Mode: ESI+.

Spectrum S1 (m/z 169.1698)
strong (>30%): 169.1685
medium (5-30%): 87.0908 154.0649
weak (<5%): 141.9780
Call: Best ion formula, uncertain: C10H21N2+. RT = 0.8 min

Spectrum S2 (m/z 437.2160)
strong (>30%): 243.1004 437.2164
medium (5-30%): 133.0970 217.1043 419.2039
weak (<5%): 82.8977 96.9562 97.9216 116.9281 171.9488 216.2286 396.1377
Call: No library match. Formula: undetermined. Neutral losses: H2O to 419.2039. Fragments with one fitting formula: 133.0970 C5H13N2O2+. RT = 1.7 min

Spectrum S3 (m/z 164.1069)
strong (>30%): 164.1068 [C10H14NO+ precursor]
medium (5-30%): 140.0619
weak (<5%): 55.9173 55.9894 108.0805 [C7H10N+] 121.1009 [C9H13+] 133.9997 134.0161 135.8322 136.0756 [C8H10NO+] 136.1116 [C9H14N+] 146.0962 [C10H12N+] 149.0837 [C9H11NO+•] 151.9216
Call: C10H14NO+; most likely C10H13NO as [M+H]+. No structure assigned. RT = 1.7 min.
Candidates for C10H13NO [M+H]+, with the chance of each: 3-amino-4-methyl-2-prop-2-enylcyclohexa-2,4-dien-1-one, C=CCC1=C(N)C(C)=CCC1=O 12%; Kairine, CN1CCCc2cccc(O)c21 5%; 3-ethylidene-5,6,7,8-tetrahydroindolizin-2-one, CC=C1C(=O)C=C2CCCCN21 5%; not listed 78%

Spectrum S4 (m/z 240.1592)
strong (>30%): 240.1591 [C13H22NO3+ precursor]
medium (5-30%): 114.0548 [C5H8NO2+] 198.1486 [C11H20NO2+]
weak (<5%): 69.0487 89.0590 107.0846 [C8H11+] 125.0949 [C8H13O+] 138.1775 182.1166 [C10H16NO2+] 194.1181 202.0340 207.0851 208.1325
Call: C13H22NO3+; most likely C13H21NO3 as [M+H]+. No structure assigned. RT = 1.9 min.
Candidates for C13H21NO3 [M+H]+, with the chance of each: ethyl (2Z,5R,6E)-3-acetamido-5-methylocta-2,6-dienoate, CC=CC(C)CC(=CC(=O)OCC)NC(C)=O 12%; COC1CCCC2C1OC(C)(C)N1C(=O)CC21 7%; not listed 81%

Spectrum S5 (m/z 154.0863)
strong (>30%): 112.0754 [C6H10NO+] 154.0849 [C8H12NO2+ precursor]
medium (5-30%): 126.0910 [C7H12NO+]
weak (<5%): 108.0794
Call: C8H12NO2+; most likely C8H11NO2 as [M+H]+. No structure assigned. RT = 2.6 min.
Candidates for C8H13NO3 [M+H-H2O]+, with the chance of each: 1-Acetylpiperidine-4-carboxylic acid, CC(=O)N1CCC(C(=O)O)CC1 15%; not listed 85%

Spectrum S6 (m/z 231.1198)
strong (>30%): 199.0934 [C8H16NaO4+] 231.1197 [C9H20NaO5+ precursor]
medium (5-30%): 213.1093 [C9H18NaO4+]
weak (<5%): 157.1002
Call: C9H20NaO5+; most likely C9H20O5 as [M+Na]+. No structure assigned. RT = 3.6 min.
Candidates for C9H20O5 [M+Na]+, with the chance of each: COCCOCCOCCOCCO 18%; not listed 82%

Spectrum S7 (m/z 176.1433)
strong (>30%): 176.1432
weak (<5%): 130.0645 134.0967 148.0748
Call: Best ion formula, uncertain: C12H18N+. RT = 4.0 min

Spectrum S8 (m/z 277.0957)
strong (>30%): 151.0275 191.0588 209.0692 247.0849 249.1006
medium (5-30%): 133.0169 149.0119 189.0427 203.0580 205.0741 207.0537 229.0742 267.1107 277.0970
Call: Likely calcium adduct ion: CaC10H21O6+. RT = 4.6 min

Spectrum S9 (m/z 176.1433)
strong (>30%): 176.1432 [C12H18N+ precursor]
weak (<5%): 147.1038 [C10H13N+•] 161.0823 161.1189 [C11H15N+•]
Call: Ion formula C12H18N+; adduct and structure open. RT = 4.6 min

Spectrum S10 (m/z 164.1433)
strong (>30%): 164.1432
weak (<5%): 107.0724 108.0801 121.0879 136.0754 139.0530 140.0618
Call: Best ion formula, uncertain: C11H18N+. RT = 4.8 min

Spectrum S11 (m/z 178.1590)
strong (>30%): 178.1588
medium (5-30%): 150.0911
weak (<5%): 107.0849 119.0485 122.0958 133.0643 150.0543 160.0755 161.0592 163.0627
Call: Best ion formula, uncertain: C12H20N+. This scan alone may not settle the call. RT = 6.0 min

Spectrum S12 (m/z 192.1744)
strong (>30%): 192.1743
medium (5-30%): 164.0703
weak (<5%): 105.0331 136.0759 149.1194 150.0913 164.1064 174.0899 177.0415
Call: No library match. Formula: undetermined. RT = 6.3 min

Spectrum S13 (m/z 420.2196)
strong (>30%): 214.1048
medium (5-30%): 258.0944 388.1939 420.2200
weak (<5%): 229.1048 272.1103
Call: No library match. Candidate ion formulas, none certain: C17H35NNaO9+ (score 0.37, explains 100%). Neutral losses: CH4O to 388.1939. RT = 7.8 min

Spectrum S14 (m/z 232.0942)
strong (>30%): 232.0941 [C11H15NNaO3+ precursor]
medium (5-30%): 217.0708 [C10H12NNaO3+•]
weak (<5%): 57.8932 174.0524 [C8H9NNaO2+] 202.0852 204.1008 217.1091
Call: Best ion formula, uncertain: C11H15NNaO3+. RT = 8.1 min

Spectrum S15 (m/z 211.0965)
strong (>30%): 105.0332 [C7H5O+] 149.0595 [C9H9O2+] 193.1055 211.0955 [C11H15O4+ precursor]
medium (5-30%): 123.0798 [C8H11O+] 133.0647 [C9H9O+] 151.1113 163.0272 164.8904 165.0904 [C10H13O2+] 169.0979 173.8515 179.0883 204.0997
Call: Best ion formula, uncertain: C11H15O4+. RT = 8.3 min.
Candidates for C11H14O4 [M+H]+, with the chance of each: 2-(2-Hydroxyethoxy)ethyl benzoate, O=C(OCCOCCO)c1ccccc1 35%; not listed 65%

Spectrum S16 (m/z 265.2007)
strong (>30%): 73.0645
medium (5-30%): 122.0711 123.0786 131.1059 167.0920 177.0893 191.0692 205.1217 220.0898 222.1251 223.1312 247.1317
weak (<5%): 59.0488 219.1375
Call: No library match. Candidate ion formulas, none certain: C13H29O5+ (score 0.23, explains 30%). Fragments with one fitting formula: 122.0711 C6H8N3+, 73.0645 C4H9O+. RT = 8.8 min

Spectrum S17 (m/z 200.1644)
strong (>30%): 99.0438 [C5H7O2+] 102.1274 [C6H16N+]
medium (5-30%): 85.1009 [C6H13+] 200.1637 [C11H22NO2+ precursor]
weak (<5%): 71.0489 [C4H7O+]
Call: C11H22NO2+; most likely C11H21NO2 as [M+H]+. No structure assigned. RT = 9.0 min.
Candidates for C11H21NO2 [M+H]+, with the chance of each: N-hexyl-4-oxopentanamide, CCCCCCNC(=O)CCC(C)=O 43%; not listed 57%

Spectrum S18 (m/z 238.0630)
strong (>30%): 203.0937 [C12H13NO2+•] 223.0390 [C11H10ClNO2+•] 238.0628 [C12H13ClNO2+ precursor]
weak (<5%): 202.0860 [C12H12NO2+] 210.0681
Call: C12H13ClNO2+; most likely C12H12ClNO2 as [M+H]+. No structure assigned. RT = 9.1 min.
Candidates for C12H12ClNO2 [M+H]+, with the chance of each: COc1cc2ccc(Cl)c(N)c2cc1OC (in silico) 11%; 3-chloro-6,7-dimethoxynaphthalen-1-amine, COc1cc2cc(Cl)cc(N)c2cc1OC 3%; not listed 86%

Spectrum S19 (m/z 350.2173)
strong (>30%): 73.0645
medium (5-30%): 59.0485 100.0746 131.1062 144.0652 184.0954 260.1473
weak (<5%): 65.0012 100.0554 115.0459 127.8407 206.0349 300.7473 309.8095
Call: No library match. Candidate ion formulas, none certain: C16H32NO7+ (score 0.49, explains 42%). Fragments with one fitting formula: 144.0652 C6H10NO3+, 131.1062 C7H15O2+, 73.0645 C4H9O+, 59.0485 C3H7O+. RT = 9.2 min

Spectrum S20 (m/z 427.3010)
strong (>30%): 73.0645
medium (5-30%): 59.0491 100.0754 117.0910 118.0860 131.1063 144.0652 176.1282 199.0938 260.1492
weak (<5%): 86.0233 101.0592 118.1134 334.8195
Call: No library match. Formula: undetermined. Fragments with one fitting formula: 144.0652 C6H10NO3+, 131.1063 C7H15O2+, 118.0860 C5H12NO2+, 117.0910 C6H13O2+, 100.0754 C5H10NO+, 73.0645 C4H9O+, 59.0491 C3H7O+. RT = 9.2 min

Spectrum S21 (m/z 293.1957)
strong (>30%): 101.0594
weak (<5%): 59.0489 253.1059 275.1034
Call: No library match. Candidate ion formulas, none certain: C14H29O6+ (score 0.42, explains 42%). Fragments with one fitting formula: 101.0594 C5H9O2+. RT = 9.5 min

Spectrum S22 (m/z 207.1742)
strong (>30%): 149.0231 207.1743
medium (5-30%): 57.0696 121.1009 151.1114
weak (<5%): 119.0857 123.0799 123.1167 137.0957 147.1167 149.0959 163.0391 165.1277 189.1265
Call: C14H23O+; most likely C14H22O as [M+H]+. No structure assigned. RT = 9.6 min

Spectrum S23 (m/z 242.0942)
strong (>30%): 242.0942 [C12H17ClNO2+ precursor]
medium (5-30%): 83.0852 [C6H11+] 124.0390 [C6H6NO2+] 132.0208 [C5H7ClNO+]
weak (<5%): 96.0443 [C5H6NO+] 138.0544 [C7H8NO2+] 150.0545 [C8H8NO2+] 157.9993 [C6H5ClNO2+] 160.0162 [C6H7ClNO2+] 161.0950 [C11H13O+] 186.0307 [C8H9ClNO2+] 188.1068 [C12H14NO+] 206.1173 [C12H16NO2+] 224.0839 [C12H15ClNO+]
Call: C12H17ClNO2+; most likely C12H16ClNO2 as [M+H]+. No structure assigned. RT = 9.6 min

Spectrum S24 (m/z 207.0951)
strong (>30%): 151.0323 [C7H7N2S+]
medium (5-30%): 207.0939 [C11H15N2S+ precursor]
weak (<5%): 149.0233 179.1260
Call: C11H15N2S+; most likely C11H14N2S as [M+H]+. No structure assigned. RT = 9.7 min.
Candidates for C11H14N2S [M+H]+, with the chance of each: 2-butylsulfanyl-1H-benzimidazole, CCCCSc1nc2ccccc2[nH]1 10%; not listed 90%

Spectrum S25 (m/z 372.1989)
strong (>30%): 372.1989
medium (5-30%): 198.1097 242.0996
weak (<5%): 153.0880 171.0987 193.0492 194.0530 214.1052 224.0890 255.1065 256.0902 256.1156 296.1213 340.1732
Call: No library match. Candidate ion formulas, none certain: C16H31NNaO7+ (score 0.29, explains 84%). Neutral losses: CH4O to 340.1732. RT = 10.2 min

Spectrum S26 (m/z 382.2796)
strong (>30%): 59.0488 [C3H7O+] 115.0749 [C6H11O2+] 117.0904 [C6H13O2+] 171.0988 214.1042
medium (5-30%): 51.9434 85.0708 97.0640 [C6H9O+] 164.8276 168.9305 176.1062 [C11H14NO+] 199.0931 208.1294 316.1490
Call: Best ion formula, uncertain: C18H40NO7+. RT = 10.3 min.
Candidates for C18H36O7 [M+NH4]+, with the chance of each: CCOCCOC(CC(CC)OCCOC)OCCCCCC(=O)O 12%; CC(O)COC(C)COCC(C)OCC(C)OCC1COC(C)(C)O1 6%; not listed 82%

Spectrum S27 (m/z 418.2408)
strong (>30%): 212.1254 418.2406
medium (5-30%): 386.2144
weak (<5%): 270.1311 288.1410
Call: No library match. Candidate ion formulas, none certain: C18H37NNaO8+ (score 0.45, explains 100%). Neutral losses: CH4O to 386.2144. RT = 10.8 min

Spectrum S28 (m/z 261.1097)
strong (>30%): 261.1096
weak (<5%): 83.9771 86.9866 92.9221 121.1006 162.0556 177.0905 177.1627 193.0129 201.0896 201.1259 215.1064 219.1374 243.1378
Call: Ion formula C13H18NaO4+; adduct and structure open. This ion alone may not settle the call. RT = 11.0 min

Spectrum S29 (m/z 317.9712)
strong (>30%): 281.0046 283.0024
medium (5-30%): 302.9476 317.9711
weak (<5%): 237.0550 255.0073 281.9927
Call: Likely metal adduct ion. RT = 11.2 min

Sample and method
Acquired on: Q Exactive
Run type: blank
Data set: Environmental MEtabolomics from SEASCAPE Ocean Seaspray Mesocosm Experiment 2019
